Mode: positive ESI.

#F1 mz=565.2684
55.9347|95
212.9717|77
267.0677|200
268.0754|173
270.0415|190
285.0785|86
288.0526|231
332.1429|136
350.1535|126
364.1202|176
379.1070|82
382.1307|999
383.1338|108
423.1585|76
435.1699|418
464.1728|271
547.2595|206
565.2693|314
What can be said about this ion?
Formula candidates: C35H37N2O5+ 0.66; C27H41N4O7S+ 0.12. Top candidate: [M+H]+ of C35H36N2O5. Assuming C35H37N2O5+: main product ions: 547.2595 C35H35N2O4+, 435.1699 C28H23N2O3+, 423.1585 C28H23O4+, 379.1070 C24H15N2O3+, 350.1535 C25H20NO+, 332.1429 C25H18N+, 268.0754 C19H10NO+. tR 5.8 min.

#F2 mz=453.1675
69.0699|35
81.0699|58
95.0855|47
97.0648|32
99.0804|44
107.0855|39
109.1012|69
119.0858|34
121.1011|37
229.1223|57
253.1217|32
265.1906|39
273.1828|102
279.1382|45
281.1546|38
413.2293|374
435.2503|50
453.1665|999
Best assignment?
Tentative composition C24H30KO6+. A better scan would help confirm this. tR 5.8 min.

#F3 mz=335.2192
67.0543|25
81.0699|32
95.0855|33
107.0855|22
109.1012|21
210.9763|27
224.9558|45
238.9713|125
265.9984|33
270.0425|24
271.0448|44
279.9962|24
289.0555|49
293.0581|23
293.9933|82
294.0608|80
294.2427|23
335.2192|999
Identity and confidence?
Ion C18H32NaO4+, likely [M+Na]+ of C18H32O4; structure open. tR 5.8 min.

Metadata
Species: Alternaria
MS platform: Q Exactive
Sample: extract: ethyl acetate; material: fungal culture extract; method: C18 reverse phase, positive ESI, Q Exactive; time: 3 weeks
Project: Chemical and Genetic Fungal Diversity
